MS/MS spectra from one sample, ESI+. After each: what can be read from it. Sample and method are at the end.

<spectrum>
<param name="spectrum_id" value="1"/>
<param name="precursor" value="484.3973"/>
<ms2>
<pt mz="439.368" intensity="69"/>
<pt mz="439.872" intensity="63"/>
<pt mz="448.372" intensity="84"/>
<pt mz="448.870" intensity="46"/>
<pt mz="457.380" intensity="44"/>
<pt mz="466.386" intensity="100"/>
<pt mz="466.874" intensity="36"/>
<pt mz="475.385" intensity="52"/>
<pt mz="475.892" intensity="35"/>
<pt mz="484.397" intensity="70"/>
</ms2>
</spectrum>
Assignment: Losses from the precursor: H2O to 466.386. Retention 299 s.

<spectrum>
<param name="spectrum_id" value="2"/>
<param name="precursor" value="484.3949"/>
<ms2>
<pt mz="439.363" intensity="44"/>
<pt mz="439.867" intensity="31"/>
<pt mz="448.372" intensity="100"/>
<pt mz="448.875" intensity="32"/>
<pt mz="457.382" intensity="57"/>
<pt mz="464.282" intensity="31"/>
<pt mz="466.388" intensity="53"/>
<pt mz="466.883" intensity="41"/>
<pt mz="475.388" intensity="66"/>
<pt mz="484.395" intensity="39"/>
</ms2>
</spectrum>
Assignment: Losses from the precursor: HCN to 457.382, 2 H2O to 448.372. Retention 301 s.

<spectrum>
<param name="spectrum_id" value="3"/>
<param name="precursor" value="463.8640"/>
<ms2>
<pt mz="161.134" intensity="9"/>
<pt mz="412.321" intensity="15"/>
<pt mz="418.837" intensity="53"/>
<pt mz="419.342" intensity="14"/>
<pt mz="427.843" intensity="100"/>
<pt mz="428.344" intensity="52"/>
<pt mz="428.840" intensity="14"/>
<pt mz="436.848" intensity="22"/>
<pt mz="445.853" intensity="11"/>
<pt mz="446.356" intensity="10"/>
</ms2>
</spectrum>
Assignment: Losses from the precursor: H2O to 445.853, 2 H2O to 427.843. Retention 303 s.

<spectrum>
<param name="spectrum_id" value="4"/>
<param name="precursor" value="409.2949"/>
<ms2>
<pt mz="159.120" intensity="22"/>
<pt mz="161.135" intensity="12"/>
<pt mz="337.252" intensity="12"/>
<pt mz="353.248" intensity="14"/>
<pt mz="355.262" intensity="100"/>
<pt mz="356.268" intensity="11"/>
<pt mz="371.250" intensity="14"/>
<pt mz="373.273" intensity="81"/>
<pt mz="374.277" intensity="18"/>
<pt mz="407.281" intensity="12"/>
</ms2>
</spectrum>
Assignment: [M+H]+ of C24H40O5; probably Muricholic acid, CC(CCC(=O)O)C1CCC2C3C(O)C(O)C4CC(O)CCC4(C)C3CCC12C or a near isomer. (p = 0.78). Retention 308 s.
Fragment ions: m/z 337.252 C24H33O+ (H8O4 lost); m/z 355.262 C24H35O2+ (3 H2O lost); m/z 373.273 C24H37O3+ (2 H2O lost)
Possible structures for C24H40O5 [M+H]+ (probability): Muricholic acid, CC(CCC(=O)O)C1CCC2C3C(O)C(O)C4CC(O)CCC4(C)C3CCC12C: 0.17; 3alpha,11beta,12beta-Trihydroxy-5beta-cholan-24-oic Acid, CC(CCC(=O)O)C1CCC2C3CCC4CC(O)CCC4(C)C3C(O)C(O)C12C: 0.04; 3beta,5alpha,6beta-Trihydroxycholan-24-oic Acid, CC(CCC(=O)O)C1CCC2C3CC(O)C4(O)CC(O)CCC4(C)C3CCC12C: 0.03; something else: 0.76

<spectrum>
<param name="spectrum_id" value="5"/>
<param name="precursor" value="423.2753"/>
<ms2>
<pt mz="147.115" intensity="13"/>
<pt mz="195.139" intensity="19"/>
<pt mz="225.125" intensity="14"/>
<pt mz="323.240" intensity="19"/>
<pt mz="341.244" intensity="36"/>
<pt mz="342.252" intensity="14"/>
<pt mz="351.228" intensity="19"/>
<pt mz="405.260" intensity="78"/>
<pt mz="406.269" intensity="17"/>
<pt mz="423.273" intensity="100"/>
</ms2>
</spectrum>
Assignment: Best ion formula, uncertain: C24H39O6+. A better scan would help confirm this. Retention 309 s.

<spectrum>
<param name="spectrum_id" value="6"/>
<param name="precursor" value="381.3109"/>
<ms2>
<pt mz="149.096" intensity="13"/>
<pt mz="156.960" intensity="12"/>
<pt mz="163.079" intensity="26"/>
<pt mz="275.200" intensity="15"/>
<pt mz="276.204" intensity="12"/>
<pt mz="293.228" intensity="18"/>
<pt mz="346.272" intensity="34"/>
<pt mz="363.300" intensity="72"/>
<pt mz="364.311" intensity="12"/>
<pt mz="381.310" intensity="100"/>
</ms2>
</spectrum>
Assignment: Best ion formula, uncertain: C22H41N2O3+. Retention 311 s.

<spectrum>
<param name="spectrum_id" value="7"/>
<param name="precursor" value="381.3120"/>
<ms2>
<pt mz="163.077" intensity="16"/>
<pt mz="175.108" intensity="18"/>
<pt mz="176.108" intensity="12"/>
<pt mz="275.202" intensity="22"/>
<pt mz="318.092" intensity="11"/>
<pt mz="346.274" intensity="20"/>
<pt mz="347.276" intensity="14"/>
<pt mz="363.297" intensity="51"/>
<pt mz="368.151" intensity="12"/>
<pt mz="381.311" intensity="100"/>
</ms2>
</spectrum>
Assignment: Best ion formula, uncertain: C22H41N2O3+. A better scan would help confirm this. Retention 312 s.

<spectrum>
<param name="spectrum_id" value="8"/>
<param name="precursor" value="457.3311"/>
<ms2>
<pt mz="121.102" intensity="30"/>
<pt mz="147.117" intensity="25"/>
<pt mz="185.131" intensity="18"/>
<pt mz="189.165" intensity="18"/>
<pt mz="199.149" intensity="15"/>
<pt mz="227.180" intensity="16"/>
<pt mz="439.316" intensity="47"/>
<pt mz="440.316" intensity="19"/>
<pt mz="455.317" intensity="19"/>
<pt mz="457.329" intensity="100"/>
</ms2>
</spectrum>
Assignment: Best ion formula, uncertain: C29H45O4+. Retention 320 s.

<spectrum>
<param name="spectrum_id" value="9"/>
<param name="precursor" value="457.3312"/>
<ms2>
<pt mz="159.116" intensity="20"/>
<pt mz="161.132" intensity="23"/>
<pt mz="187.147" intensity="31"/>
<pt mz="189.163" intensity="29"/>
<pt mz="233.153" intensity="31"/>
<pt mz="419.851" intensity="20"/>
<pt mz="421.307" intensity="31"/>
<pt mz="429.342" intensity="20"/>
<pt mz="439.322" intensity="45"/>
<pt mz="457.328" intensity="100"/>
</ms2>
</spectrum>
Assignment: Ion formula C29H45O4+; adduct and structure open. Retention 321 s.

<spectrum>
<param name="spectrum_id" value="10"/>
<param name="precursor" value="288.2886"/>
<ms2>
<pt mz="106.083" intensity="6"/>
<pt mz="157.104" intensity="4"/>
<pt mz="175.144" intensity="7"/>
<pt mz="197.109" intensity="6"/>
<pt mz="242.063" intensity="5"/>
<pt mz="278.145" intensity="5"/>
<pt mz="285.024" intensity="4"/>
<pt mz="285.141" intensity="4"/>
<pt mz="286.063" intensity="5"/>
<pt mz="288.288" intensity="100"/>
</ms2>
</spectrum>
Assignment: Ion formula C17H38NO2+; adduct and structure open. A better scan would help confirm this. Retention 322 s.

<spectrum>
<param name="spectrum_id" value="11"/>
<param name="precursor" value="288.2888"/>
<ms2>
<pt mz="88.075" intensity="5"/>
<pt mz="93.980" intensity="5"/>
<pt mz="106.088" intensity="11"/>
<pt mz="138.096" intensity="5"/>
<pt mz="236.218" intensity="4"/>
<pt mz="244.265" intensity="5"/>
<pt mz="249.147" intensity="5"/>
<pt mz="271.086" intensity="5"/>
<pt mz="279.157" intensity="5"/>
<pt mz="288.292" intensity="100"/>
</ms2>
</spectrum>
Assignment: Ion formula C17H38NO2+; adduct and structure open. Retention 323 s.

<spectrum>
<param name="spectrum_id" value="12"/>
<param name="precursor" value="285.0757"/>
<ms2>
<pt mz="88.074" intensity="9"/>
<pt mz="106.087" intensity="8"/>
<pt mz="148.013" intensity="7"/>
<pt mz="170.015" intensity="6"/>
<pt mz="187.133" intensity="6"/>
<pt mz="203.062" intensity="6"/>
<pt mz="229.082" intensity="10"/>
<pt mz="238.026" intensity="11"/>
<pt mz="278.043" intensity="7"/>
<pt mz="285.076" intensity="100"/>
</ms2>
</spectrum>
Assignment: Best ion formula, uncertain: C16H13O5+. A better scan would help confirm this. Retention 323 s.

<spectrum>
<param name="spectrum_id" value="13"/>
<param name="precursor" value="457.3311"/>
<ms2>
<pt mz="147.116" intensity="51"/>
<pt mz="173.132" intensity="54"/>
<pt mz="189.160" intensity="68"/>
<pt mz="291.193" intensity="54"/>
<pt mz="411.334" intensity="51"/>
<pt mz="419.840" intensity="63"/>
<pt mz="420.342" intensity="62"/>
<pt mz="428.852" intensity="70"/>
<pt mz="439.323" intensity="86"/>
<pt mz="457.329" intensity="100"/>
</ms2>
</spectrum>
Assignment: Best ion formula, uncertain: C29H45O4+. Much of the strong signal is not assigned to this ion. Retention 324 s.

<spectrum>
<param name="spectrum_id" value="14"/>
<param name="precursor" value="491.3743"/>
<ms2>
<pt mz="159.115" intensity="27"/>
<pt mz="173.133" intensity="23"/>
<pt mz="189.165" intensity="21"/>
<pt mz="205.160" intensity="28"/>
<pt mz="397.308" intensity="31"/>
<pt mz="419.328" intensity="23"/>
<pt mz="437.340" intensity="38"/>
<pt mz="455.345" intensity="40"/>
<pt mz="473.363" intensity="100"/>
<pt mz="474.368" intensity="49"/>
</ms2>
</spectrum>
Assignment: Likely formula C30H50O5 ([M+H]+, ion C30H51O5+). (p = 0.84). Retention 324 s.
Fragment ions: m/z 173.133 C13H17+; m/z 205.160 C14H21O+; m/z 397.308 C27H41O2+ (C3H10O3 lost); m/z 419.328 C30H43O+ (H8O4 lost); m/z 437.340 C30H45O2+ (3 H2O lost); m/z 473.363 C30H49O4+ (H2O lost)

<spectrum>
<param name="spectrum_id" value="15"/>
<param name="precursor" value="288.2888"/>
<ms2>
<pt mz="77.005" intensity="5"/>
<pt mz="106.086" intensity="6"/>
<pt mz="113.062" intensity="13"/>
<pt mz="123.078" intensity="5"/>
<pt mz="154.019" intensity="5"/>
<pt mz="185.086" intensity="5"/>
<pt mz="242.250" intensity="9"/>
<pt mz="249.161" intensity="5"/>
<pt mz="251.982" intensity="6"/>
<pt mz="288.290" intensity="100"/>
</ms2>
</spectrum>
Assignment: Ion formula C17H38NO2+; adduct and structure open. Retention 325 s.

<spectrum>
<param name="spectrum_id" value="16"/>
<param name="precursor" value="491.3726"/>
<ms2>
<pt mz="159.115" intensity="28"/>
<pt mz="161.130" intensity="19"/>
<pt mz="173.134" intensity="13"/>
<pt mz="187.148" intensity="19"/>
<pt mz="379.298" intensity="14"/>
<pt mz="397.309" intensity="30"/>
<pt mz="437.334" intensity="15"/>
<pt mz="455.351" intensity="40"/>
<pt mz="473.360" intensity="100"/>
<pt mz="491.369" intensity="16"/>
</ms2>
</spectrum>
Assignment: Likely formula C30H50O5 ([M+H]+, ion C30H51O5+). (p = 0.85). Retention 325 s.
Fragment ions: m/z 159.115 C12H15+; m/z 187.148 C14H19+; m/z 379.298 C27H39O+; m/z 397.309 C27H41O2+ (C3H10O3 lost); m/z 455.351 C30H47O3+ (2 H2O lost); m/z 473.360 C30H49O4+ (H2O lost); m/z 491.369 C30H51O5+ (precursor)

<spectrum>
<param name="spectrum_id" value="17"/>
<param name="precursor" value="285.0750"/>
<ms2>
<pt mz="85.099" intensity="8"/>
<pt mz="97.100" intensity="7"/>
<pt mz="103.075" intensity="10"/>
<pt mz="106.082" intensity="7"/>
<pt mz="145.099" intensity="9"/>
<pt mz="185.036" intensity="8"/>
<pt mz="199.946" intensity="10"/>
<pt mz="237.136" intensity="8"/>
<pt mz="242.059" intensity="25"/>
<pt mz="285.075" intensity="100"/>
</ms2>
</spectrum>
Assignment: Likely formula C16H12O5 ([M+H]+, ion C16H13O5+). Retention 326 s.

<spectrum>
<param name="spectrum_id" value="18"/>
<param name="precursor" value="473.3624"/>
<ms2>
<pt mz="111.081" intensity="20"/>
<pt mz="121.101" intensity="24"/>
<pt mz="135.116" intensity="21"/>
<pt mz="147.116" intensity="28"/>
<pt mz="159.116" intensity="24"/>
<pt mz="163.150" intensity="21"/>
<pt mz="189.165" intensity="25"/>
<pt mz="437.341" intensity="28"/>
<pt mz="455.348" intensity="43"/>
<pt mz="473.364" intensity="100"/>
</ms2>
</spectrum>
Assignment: Likely formula C30H48O4 ([M+H]+, ion C30H49O4+). (p = 0.84). Retention 326 s.
Fragment ions: m/z 111.081 C7H11O+; m/z 121.101 C9H13+; m/z 135.116 C10H15+; m/z 147.116 C11H15+; m/z 159.116 C12H15+; m/z 437.341 C30H45O2+ (2 H2O lost); m/z 455.348 C30H47O3+ (H2O lost); m/z 473.364 C30H49O4+ (precursor)

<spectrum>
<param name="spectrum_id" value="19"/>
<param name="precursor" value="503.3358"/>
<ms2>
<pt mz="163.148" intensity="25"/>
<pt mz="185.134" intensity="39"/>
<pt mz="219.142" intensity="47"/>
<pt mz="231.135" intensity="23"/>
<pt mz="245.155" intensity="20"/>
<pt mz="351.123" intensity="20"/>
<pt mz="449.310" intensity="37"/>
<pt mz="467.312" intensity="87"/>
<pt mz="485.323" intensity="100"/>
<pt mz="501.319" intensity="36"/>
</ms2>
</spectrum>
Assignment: Ion formula C30H47O6+; adduct and structure open. Retention 329 s.

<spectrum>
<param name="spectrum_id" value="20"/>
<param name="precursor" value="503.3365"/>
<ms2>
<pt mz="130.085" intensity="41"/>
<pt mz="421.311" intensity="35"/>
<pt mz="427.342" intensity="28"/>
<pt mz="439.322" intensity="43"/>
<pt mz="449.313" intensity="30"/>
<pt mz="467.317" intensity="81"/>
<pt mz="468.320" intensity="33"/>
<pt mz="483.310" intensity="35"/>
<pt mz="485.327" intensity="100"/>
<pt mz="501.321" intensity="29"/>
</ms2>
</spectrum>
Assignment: Ion formula C30H47O6+; adduct and structure open. Much of the strong signal is not assigned to this ion. Retention 330 s.

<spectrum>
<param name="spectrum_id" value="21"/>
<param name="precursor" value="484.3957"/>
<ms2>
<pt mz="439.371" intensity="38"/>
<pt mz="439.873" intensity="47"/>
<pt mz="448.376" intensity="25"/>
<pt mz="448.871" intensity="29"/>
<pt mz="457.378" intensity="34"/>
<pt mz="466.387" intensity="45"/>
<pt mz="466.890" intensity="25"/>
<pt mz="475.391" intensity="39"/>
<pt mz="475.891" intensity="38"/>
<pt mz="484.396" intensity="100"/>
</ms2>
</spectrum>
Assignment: Losses from the precursor: H2O to 466.387, 2 H2O to 448.376. Retention 332 s.

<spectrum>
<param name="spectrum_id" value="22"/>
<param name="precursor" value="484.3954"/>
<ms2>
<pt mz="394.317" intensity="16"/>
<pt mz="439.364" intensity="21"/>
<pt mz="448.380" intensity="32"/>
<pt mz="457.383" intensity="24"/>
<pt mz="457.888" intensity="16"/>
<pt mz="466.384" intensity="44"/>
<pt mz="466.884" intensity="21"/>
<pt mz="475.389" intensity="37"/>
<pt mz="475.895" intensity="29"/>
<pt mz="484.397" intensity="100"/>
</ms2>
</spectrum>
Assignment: Losses from the precursor: H2O to 466.384, HCN to 457.383. Retention 334 s.

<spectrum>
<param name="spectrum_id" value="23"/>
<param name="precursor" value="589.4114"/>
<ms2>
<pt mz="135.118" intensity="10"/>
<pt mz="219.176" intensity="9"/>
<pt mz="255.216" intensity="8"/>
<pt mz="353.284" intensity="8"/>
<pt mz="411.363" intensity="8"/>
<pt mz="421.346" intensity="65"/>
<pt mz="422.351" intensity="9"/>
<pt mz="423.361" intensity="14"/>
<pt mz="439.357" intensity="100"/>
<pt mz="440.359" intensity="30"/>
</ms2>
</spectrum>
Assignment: Likely formula C35H56O7 ([M+H]+, ion C35H57O7+). (p = 0.71). Retention 340 s.
Fragment ions: m/z 353.284 C25H37O+; m/z 411.363 C29H47O+; m/z 421.346 C30H45O+; m/z 423.361 C30H47O+; m/z 439.357 C30H47O2+

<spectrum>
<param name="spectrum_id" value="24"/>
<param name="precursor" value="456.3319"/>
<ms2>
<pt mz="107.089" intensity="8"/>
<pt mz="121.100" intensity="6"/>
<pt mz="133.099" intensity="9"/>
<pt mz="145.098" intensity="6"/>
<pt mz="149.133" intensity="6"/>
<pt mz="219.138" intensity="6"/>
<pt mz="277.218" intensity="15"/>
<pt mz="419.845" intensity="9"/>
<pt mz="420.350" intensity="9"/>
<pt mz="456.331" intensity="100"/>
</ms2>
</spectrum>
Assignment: Best ion formula, uncertain: C25H46NO6+. Retention 341 s.

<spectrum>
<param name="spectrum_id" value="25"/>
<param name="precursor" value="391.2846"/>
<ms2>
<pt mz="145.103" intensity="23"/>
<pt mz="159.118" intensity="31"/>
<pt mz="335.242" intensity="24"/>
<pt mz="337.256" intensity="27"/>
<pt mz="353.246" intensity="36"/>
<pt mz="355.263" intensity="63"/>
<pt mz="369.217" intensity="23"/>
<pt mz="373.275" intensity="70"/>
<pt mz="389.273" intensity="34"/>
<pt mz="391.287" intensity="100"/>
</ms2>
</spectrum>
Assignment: Likely formula C24H38O4 ([M+H]+, ion C24H39O4+). Retention 341 s.

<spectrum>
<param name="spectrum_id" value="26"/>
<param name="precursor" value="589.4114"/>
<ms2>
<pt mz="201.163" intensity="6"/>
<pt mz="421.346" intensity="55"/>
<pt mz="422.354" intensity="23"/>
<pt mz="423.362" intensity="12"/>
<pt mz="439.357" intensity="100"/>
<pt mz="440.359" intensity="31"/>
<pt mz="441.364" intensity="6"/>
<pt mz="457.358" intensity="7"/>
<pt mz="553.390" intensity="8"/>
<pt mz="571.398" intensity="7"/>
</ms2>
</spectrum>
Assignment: Likely formula C35H56O7 ([M+H]+, ion C35H57O7+). (p = 0.73). Retention 342 s.
Fragment ions: m/z 201.163 C15H21+; m/z 421.346 C30H45O+; m/z 423.362 C30H47O+; m/z 439.357 C30H47O2+; m/z 553.390 C35H53O5+ (2 H2O lost); m/z 571.398 C35H55O6+ (H2O lost)

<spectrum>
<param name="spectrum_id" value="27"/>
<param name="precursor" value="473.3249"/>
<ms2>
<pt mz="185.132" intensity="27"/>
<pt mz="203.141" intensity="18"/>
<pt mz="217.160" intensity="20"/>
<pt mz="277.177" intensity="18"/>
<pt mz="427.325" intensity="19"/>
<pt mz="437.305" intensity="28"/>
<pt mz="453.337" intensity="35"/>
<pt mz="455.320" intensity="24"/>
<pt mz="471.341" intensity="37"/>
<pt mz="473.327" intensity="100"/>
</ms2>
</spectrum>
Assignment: Best ion formula, uncertain: C29H45O5+. Retention 342 s.

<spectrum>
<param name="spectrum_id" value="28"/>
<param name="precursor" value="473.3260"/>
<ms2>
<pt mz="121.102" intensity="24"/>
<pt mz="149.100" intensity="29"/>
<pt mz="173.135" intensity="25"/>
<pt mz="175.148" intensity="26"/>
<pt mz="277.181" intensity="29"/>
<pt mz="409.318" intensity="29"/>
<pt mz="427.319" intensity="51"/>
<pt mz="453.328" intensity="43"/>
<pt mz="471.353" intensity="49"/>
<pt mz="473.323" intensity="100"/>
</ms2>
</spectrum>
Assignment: Ion formula C29H45O5+; adduct and structure open. Retention 343 s.

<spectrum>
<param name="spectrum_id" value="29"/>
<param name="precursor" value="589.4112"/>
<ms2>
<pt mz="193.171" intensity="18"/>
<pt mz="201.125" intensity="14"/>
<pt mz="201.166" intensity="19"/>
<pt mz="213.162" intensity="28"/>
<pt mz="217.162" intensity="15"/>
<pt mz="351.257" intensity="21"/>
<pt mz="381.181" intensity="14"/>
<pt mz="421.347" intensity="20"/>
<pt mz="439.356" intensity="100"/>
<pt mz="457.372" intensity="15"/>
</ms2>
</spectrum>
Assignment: Best ion formula, uncertain: C35H57O7+. Retention 343 s.

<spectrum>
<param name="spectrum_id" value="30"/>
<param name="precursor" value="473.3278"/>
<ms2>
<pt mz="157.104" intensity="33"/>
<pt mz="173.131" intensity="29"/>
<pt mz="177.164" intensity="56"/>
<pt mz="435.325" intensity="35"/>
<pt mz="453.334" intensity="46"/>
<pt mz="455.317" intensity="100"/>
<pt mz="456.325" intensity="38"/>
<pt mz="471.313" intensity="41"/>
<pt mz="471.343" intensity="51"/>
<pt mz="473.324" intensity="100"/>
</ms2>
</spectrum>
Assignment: Ion formula C29H45O5+; adduct and structure open. A better scan would help confirm this. Retention 344 s.

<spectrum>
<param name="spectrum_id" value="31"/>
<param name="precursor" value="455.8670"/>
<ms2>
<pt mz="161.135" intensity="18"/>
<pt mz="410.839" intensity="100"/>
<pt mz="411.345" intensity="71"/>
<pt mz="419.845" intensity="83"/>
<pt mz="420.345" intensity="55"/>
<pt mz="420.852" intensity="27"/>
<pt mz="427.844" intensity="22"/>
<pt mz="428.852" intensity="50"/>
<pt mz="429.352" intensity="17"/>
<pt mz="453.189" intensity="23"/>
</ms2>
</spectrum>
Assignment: Losses from the precursor: 2 H2O to 419.845. Retention 344 s.

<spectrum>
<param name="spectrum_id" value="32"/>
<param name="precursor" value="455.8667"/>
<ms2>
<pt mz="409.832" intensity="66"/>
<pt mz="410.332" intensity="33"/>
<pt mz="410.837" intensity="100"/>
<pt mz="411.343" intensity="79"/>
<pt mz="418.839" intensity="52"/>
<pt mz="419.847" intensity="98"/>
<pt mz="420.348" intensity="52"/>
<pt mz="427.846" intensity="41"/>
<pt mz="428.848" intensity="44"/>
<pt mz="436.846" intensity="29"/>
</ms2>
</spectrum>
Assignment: Losses from the precursor: 2 H2O to 419.847. Retention 345 s.

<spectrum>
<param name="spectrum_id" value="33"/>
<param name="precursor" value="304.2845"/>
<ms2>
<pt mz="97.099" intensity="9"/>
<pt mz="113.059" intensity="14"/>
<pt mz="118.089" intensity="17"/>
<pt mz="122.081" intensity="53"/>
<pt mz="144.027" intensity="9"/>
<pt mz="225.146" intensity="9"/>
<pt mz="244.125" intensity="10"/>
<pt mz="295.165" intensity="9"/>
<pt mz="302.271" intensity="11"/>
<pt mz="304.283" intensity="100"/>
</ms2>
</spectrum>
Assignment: Best ion formula, uncertain: C17H38NO3+. Retention 346 s.

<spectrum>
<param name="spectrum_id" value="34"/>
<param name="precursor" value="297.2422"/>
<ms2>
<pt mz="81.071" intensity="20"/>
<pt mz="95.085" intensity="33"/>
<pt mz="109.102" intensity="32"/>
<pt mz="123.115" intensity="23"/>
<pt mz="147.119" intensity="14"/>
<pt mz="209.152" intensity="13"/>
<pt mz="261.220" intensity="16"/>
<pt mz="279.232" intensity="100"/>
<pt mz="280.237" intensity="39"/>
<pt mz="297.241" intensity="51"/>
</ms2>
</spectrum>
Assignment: Ion formula C18H33O3+; adduct and structure open. A better scan would help confirm this. (p = 0.98). Retention 348 s.
Fragment ions: m/z 81.071 C6H9+; m/z 95.085 C7H11+; m/z 109.102 C8H13+; m/z 209.152 C13H21O2+ (C5H12O lost); m/z 261.220 C18H29O+ (2 H2O lost); m/z 279.232 C18H31O2+ (H2O lost); m/z 297.241 C18H33O3+ (precursor)

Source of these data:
Organism or sample type: Mus musculus
MS platform: maXis
This injection: material: feces
Dataset: CalTech murine model autism study
Repository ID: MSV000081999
